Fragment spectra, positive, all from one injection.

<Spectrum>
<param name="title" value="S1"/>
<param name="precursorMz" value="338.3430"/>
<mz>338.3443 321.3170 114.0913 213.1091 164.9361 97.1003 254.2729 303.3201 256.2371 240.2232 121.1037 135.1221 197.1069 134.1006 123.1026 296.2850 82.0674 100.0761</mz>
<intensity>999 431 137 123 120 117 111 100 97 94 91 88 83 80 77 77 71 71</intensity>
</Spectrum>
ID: Ion formula probably C22H44NO+. Retention time: 474 s.

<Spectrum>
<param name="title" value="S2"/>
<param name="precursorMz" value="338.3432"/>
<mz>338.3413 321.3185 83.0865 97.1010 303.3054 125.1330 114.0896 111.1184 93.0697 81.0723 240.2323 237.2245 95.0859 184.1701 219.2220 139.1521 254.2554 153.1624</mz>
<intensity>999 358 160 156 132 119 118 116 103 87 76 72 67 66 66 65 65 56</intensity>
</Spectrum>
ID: Ion formula C22H44NO+; adduct and structure open. Retention time: 475 s.

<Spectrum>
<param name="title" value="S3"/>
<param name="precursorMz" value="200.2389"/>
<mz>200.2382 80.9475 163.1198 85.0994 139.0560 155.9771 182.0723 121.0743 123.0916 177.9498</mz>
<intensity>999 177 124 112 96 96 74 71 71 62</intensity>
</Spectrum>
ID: Ion formula probably C13H30N+. This scan alone may not settle the call. Retention time: 482 s.

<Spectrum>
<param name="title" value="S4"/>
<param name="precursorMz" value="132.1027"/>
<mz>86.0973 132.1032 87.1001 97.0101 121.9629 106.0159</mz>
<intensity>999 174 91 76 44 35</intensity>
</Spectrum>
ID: [M+H]+ of C6H13NO2; a weak lead is Leucine, CC(C)CC(N)C(=O)O or something close to it. Class: Carboxylic acids and derivatives. Estimated probability 0.63. Retention time: 483 s.
Structure candidates for C6H13NO2 [M+H]+, most likely first: Leucine, CC(C)CC(N)C(=O)O: 63%; Isoleucine, CCC(C)C(N)C(=O)O: 6%; not listed: 31%
Annotated peaks: 86.0973 C5H12N+ loss of CH2O2; 132.1032 precursor

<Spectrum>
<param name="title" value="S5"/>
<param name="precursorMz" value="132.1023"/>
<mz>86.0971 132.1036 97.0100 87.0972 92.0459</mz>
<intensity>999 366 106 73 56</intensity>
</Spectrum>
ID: [M+H]+ of C6H13NO2; a weak lead is Leucine, CC(C)CC(N)C(=O)O or something close to it. Class: Carboxylic acids and derivatives. Estimated probability 0.63. Retention time: 484 s.
Structure candidates for C6H13NO2 [M+H]+, most likely first: Leucine, CC(C)CC(N)C(=O)O: 63%; Isoleucine, CCC(C)C(N)C(=O)O: 6%; not listed: 31%
Annotated peaks: 86.0971 C5H12N+ loss of CH2O2; 132.1036 precursor

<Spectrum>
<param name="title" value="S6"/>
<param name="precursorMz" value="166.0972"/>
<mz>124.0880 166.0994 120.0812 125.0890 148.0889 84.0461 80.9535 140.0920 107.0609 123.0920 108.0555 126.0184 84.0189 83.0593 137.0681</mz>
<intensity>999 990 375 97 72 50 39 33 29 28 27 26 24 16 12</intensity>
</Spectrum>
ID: Fragments with one fitting formula: 120.0812 C8H10N+. Often a marker: 120.0812 (phenylalanine immonium); isomers are possible. Tentative formulas, best first: C8H12N3O+ (59% of fragment height). Top candidate: [M+H]+ of C8H11N3O. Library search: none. Retention time: 487 s.

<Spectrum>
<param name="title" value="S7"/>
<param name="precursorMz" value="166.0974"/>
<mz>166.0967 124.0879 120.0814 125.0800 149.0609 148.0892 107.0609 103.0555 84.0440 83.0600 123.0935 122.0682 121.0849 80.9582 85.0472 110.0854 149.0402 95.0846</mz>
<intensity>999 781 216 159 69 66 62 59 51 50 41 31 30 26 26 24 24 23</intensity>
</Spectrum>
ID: Likely formula C8H11N3O ([M+H]+, ion C8H12N3O+). This scan alone may not settle the call. Estimated probability 0.92. Retention time: 488 s.
Structure candidates for C8H11N3O [M+H]+, most likely first: N-(2,5-dimethylpyrimidin-4-yl)acetamide, CC(=O)Nc1nc(C)ncc1C (in silico): 7%; N-(4,6-dimethylpyrimidin-2-yl)acetamide, CC(=O)Nc1nc(C)cc(C)n1: 3%; not listed: 90%
Annotated peaks: 83.0600 C4H7N2+ loss of C4H5NO; 84.0440 C4H6NO+ loss of C4H6N2; 107.0609 C6H7N2+ loss of C2H5NO; 124.0879 C6H10N3+ loss of C2H2O; 166.0967 precursor

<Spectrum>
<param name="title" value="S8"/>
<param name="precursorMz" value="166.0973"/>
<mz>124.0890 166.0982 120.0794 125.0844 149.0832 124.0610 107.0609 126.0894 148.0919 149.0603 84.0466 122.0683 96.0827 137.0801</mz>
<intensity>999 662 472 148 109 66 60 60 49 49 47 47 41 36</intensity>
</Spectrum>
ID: Ion formula C8H12N3O+; adduct and structure open. This scan alone may not settle the call. Retention time: 488 s.

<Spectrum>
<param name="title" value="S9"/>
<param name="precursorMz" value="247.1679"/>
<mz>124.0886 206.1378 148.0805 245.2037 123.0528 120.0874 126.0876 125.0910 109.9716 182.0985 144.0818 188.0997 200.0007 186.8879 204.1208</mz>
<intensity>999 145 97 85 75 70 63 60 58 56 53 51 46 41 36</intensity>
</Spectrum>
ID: Ion formula probably C12H19N6+. This scan alone may not settle the call. Some main peaks are unassigned, so the spectrum may be mixed. Retention time: 492 s.

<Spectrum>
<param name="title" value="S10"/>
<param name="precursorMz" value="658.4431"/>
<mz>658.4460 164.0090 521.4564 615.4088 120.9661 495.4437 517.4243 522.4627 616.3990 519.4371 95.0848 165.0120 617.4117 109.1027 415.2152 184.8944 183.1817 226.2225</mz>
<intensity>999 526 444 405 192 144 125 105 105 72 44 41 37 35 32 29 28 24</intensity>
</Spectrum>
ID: Likely formula C33H66NO8P ([M+Na]+, ion C33H66NNaO8P+). Class: Glycerophospholipids. Estimated probability 0.92. Retention time: 497 s.
Annotated peaks: 95.0848 C7H11+; 164.0090 C2H8NNaO4P+; 495.4437 C31H59O4+; 517.4243 C31H58NaO4+; 519.4371 C31H60NaO4+; 521.4564 C31H62NaO4+; 616.3990 C30H60NNaO8P+ loss of C3H6; 658.4460 precursor

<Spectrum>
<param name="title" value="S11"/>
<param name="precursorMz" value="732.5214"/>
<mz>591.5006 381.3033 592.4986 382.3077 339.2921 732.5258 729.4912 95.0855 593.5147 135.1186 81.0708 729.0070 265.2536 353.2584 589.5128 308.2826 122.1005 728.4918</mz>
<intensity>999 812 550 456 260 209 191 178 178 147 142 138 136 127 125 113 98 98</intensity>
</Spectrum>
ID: Likely formula C39H74NO9P ([M+H]+, ion C39H75NO9P+). Class: Glycerophospholipids. Estimated probability 0.75. Retention time: 501 s.
Annotated peaks: 81.0708 C6H9+; 95.0855 C7H11+; 265.2536 C18H33O+; 339.2921 C24H37N+•; 381.3033 C26H39NO+•; 382.3077 C19H45NO4P+; 591.5006 C37H67O5+; 592.4986 C37H69O3P+•; 593.5147 C37H69O5+; 732.5258 precursor

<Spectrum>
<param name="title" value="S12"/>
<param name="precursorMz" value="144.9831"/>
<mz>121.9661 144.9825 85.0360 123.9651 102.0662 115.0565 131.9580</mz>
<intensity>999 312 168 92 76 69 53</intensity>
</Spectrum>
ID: Likely inorganic or metal-containing ion. Estimated probability 0.80. Retention time: 505 s.

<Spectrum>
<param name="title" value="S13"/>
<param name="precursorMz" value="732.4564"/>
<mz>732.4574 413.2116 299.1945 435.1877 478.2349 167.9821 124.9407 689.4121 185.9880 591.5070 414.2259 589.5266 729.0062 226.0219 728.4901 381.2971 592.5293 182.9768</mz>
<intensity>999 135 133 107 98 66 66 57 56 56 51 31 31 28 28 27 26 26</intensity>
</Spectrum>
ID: Formula: undetermined. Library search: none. Retention time: 509 s.

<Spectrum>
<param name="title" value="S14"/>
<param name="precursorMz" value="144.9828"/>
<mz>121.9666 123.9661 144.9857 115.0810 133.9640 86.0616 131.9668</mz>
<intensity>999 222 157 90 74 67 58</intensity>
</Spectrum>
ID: Likely inorganic or metal-containing ion. Estimated probability 0.80. Retention time: 509 s.

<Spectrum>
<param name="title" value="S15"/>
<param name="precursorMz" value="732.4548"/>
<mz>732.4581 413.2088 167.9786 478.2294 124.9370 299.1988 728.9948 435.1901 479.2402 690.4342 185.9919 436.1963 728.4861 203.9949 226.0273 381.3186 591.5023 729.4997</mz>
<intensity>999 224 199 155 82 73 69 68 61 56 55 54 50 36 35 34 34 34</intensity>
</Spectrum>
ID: Formula: undetermined. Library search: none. Retention time: 510 s.

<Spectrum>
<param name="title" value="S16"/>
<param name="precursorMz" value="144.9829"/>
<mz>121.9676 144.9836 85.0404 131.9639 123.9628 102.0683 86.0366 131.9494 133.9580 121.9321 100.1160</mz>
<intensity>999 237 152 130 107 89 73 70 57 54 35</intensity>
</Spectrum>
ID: Likely inorganic or metal-containing ion. Estimated probability 0.80. Retention time: 511 s.

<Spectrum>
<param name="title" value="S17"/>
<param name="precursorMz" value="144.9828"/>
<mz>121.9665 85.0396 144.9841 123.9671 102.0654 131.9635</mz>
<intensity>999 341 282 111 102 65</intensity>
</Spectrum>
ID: Likely inorganic or metal-containing ion. Estimated probability 0.80. Retention time: 515 s.

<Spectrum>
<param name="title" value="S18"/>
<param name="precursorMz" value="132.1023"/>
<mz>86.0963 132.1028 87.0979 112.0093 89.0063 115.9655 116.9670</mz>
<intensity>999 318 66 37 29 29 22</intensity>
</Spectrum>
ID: [M+H]+ of C6H13NO2; a weak lead is Leucine, CC(C)CC(N)C(=O)O or something close to it. Class: Carboxylic acids and derivatives. Estimated probability 0.63. Retention time: 517 s.
Structure candidates for C6H13NO2 [M+H]+, most likely first: Leucine, CC(C)CC(N)C(=O)O: 63%; Isoleucine, CCC(C)C(N)C(=O)O: 6%; not listed: 31%
Annotated peaks: 86.0963 C5H12N+ loss of CH2O2; 132.1028 precursor

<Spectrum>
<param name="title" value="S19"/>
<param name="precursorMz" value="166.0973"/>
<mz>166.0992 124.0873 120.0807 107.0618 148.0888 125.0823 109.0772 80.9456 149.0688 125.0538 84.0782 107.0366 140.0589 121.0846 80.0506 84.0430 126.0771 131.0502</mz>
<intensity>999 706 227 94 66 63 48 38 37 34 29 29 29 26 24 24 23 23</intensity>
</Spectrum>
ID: Precursor loses C2H2O to 124.0873. Fragments with one fitting formula: 120.0807 C8H10N+. Often a marker: 120.0807 (phenylalanine immonium); isomers are possible. Tentative formulas, best first: C8H12N3O+ (39% of fragment height). Top candidate: [M+H]+ of C8H11N3O. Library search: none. Retention time: 521 s.

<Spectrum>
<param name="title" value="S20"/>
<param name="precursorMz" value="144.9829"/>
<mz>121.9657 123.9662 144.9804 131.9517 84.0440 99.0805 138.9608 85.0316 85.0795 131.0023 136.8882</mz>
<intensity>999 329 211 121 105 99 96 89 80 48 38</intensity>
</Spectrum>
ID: Ion formula probably C2H7ClO3P+. This scan alone may not settle the call. Some main peaks are unassigned, so the spectrum may be mixed. Retention time: 524 s.

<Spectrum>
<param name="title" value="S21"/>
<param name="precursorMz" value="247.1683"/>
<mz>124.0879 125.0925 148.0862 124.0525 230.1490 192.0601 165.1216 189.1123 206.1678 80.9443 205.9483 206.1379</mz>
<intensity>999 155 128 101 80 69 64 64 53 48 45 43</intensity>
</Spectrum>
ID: Ion formula probably C12H19N6+. This scan alone may not settle the call. Estimated probability 0.90. Retention time: 525 s.
Annotated peaks: 124.0879 C6H10N3+; 148.0862 C8H10N3+ loss of C4H9N3

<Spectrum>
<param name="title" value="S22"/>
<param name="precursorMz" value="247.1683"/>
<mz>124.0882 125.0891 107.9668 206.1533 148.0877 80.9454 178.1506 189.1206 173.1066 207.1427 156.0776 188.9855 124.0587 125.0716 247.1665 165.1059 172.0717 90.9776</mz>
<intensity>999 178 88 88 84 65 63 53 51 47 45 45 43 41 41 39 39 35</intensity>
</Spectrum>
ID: Ion formula probably C12H19N6+. This scan alone may not settle the call. Retention time: 526 s.

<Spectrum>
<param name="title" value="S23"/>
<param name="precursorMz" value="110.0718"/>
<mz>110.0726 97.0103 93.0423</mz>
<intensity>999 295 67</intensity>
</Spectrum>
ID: Ion formula C5H8N3+; adduct and structure open. This scan alone may not settle the call. Retention time: 526 s.

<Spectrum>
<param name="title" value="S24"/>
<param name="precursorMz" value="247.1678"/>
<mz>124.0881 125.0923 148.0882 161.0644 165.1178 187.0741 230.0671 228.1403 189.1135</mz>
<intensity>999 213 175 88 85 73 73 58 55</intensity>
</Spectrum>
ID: Ion formula probably C12H19N6+. This scan alone may not settle the call. Estimated probability 0.90. Retention time: 526 s.
Annotated peaks: 124.0881 C6H10N3+; 189.1135 C10H13N4+ loss of C2H6N2

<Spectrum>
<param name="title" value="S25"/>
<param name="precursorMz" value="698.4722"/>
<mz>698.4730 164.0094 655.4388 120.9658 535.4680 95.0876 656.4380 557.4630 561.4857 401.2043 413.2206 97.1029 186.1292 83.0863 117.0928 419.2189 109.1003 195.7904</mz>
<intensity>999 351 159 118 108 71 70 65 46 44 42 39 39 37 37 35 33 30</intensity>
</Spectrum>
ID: Likely formula C36H70NO8P ([M+Na]+, ion C36H70NNaO8P+). Retention time: 530 s.

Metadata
Sample origin: Escherichia coli
Acquired on: maXis 4G
Preparation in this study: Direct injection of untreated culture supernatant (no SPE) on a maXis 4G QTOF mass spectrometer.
Method: direct injection, maXis 4G
Material: culture supernatant
Setting: American Gut bloom isolates
Extract: untreated, no SPE
Project: AMG Bloom Attack untreated supernatant
